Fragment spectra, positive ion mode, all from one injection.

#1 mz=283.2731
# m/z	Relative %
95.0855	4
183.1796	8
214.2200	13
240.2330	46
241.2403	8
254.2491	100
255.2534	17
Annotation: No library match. Candidate ion formulas, none certain: C17H35N2O+ 0.22. RT = 5.1 min

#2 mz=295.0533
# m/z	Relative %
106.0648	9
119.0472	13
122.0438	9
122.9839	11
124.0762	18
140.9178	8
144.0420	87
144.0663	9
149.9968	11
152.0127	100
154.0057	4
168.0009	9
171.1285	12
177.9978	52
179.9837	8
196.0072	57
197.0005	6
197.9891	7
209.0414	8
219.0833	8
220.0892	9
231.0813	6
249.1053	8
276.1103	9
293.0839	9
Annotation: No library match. Formula: undetermined. By mass alone: 144.0663 C6H10NO3+. RT = 4.9 min

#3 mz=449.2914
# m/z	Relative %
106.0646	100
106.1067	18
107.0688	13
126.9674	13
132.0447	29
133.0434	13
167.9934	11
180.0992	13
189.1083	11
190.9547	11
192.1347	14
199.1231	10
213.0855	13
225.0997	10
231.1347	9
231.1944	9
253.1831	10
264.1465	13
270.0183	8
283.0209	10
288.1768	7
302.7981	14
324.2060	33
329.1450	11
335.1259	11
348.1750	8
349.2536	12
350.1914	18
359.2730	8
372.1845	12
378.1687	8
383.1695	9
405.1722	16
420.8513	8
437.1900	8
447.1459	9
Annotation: Likely O=C(Nc1ccc(Cc2ccc(NC(=O)NC3CCCCC3)cc2)cc1)NC1CCCCC1 (C27H36N4O2, [M+H]+). RT = 5.8 min

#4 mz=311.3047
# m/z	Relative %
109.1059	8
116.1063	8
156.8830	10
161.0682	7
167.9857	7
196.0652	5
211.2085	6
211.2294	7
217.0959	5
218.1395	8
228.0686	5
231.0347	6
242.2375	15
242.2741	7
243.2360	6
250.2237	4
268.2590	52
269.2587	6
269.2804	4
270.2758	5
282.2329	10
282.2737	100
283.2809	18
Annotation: Tentative composition C19H39N2O+. This scan alone may not settle the call. Much of the strong signal is not assigned to this ion. RT = 5.7 min

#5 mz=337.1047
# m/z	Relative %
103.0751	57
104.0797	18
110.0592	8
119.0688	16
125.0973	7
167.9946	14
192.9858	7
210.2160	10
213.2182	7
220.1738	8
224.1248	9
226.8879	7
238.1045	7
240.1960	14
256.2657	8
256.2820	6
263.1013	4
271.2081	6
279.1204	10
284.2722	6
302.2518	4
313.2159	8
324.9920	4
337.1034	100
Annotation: Tentative composition C18H18NaO5+. This scan alone may not settle the call. RT = 5.6 min

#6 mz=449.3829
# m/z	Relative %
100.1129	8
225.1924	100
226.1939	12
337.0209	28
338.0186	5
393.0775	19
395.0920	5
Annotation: Tentative composition C26H49N4O2+. This ion alone may not settle the call. Much of the strong signal is not assigned to this ion. RT = 4.8 min

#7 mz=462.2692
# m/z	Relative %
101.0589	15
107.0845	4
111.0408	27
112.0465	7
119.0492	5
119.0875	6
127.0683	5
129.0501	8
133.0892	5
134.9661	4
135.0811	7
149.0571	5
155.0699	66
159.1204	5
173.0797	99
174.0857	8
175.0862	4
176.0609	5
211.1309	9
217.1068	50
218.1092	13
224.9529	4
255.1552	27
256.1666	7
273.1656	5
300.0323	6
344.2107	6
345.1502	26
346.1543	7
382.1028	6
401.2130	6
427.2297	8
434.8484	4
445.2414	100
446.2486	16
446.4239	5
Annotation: Tentative composition C22H40NO9+. Estimated probability 0.65. RT = 5.4 min.
Peak assignments: m/z 446.2486 C22H38O9+•; m/z 445.2414 C22H37O9+; m/z 427.2297 C22H35O8+; m/z 217.1068 C10H17O5+; m/z 173.0797 C8H13O4+; m/z 155.0699 C8H11O3+; m/z 135.0811 C9H11O+; m/z 119.0492 C8H7O+; m/z 107.0845 C8H11+; m/z 101.0589 C5H9O2+

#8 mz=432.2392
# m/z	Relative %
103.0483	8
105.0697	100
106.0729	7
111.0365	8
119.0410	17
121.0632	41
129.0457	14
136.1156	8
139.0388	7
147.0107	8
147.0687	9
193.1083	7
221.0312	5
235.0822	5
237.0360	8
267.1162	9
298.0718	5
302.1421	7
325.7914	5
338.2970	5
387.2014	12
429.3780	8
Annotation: C24H34NO6+; most likely C24H30O6 as [M+NH4]+. No structure assigned. This scan alone may not settle the call. Estimated probability 0.87. RT = 5.0 min.
Peak assignments: m/z 387.2014 C22H29NO5+•; m/z 193.1083 C8H17O5+; m/z 139.0388 C7H7O3+; m/z 105.0697 C8H9+

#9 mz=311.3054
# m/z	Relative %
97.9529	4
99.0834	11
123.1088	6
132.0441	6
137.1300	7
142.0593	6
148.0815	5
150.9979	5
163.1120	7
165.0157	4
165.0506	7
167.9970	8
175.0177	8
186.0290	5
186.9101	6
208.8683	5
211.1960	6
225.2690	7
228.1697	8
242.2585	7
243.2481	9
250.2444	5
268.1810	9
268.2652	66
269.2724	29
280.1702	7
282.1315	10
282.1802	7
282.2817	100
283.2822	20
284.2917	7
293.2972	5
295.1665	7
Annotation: C19H39N2O+; most likely C19H38N2O as [M+H]+. No structure assigned. RT = 5.7 min

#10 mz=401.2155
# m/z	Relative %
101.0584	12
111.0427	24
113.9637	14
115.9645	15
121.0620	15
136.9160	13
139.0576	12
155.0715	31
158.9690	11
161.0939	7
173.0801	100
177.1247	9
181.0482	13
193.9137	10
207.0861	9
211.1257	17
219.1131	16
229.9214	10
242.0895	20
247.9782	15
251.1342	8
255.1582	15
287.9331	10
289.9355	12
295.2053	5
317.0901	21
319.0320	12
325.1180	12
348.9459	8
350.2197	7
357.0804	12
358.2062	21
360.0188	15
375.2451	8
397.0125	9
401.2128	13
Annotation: Tentative composition C20H33O8+. Much of the strong signal is not assigned to this ion. RT = 5.5 min

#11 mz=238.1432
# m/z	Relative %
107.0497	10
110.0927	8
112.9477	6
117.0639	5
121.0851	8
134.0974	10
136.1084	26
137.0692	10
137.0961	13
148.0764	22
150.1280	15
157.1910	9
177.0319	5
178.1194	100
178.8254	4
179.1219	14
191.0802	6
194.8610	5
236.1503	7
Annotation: The ion is C13H20NO3+. This scan alone may not settle the call. Much of the strong signal is not assigned to this ion. RT = 4.7 min

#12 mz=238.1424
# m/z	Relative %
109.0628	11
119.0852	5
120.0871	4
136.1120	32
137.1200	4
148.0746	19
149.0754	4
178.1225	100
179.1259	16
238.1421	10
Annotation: C13H20NO3+; most likely C13H19NO3 as [M+H]+. No structure assigned. Estimated probability 0.83. RT = 4.6 min.
Peak assignments: m/z 238.1421 C13H20NO3+ (precursor); m/z 178.1225 C11H16NO+; m/z 148.0746 C9H10NO+; m/z 136.1120 C9H14N+; m/z 119.0852 C9H11+

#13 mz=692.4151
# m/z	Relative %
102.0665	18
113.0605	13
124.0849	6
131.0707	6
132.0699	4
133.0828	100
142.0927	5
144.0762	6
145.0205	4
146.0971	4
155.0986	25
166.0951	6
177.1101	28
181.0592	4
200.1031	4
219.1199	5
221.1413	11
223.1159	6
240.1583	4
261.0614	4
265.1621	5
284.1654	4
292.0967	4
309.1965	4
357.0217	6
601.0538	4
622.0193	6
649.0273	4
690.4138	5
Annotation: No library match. Formula: undetermined. By mass alone: 144.0762 C5H10N3O2+, 113.0605 C6H9O2+. RT = 4.0 min

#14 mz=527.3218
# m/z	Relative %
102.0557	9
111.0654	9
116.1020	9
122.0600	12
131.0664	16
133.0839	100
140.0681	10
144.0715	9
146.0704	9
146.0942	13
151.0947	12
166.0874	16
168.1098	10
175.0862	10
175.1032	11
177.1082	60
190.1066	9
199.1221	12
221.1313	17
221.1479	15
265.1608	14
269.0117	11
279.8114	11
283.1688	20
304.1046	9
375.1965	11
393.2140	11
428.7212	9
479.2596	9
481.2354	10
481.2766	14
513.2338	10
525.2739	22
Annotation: Tentative composition C28H47O9+. This scan alone may not settle the call. Much of the strong signal is not assigned to this ion. RT = 4.3 min

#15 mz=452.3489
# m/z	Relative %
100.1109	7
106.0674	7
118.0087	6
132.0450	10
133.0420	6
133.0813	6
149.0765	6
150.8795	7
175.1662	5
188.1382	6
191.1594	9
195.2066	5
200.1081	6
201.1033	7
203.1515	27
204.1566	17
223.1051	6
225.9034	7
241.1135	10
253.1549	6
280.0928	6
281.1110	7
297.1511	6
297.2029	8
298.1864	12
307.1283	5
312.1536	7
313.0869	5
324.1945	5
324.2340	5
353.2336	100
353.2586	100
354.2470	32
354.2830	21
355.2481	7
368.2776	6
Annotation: Tentative composition C30H46NO2+. This scan alone may not settle the call. Much of the strong signal is not assigned to this ion. RT = 5.9 min

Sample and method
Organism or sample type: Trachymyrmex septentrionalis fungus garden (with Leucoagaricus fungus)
Acquired on: maXis
Study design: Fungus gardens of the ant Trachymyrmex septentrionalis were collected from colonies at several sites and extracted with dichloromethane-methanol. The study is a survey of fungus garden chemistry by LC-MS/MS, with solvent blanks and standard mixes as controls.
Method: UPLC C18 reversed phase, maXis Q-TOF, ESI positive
Material: fungus garden
Extract: dichloromethane-methanol 2:1
Latitude and longitude as deposited: 34.39 N, 79.00 W
Health: healthy
Setting: North Carolina (colony collection site)
Study: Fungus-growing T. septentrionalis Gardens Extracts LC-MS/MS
Keywords: Trachymyrmex septentrionalis
Accession: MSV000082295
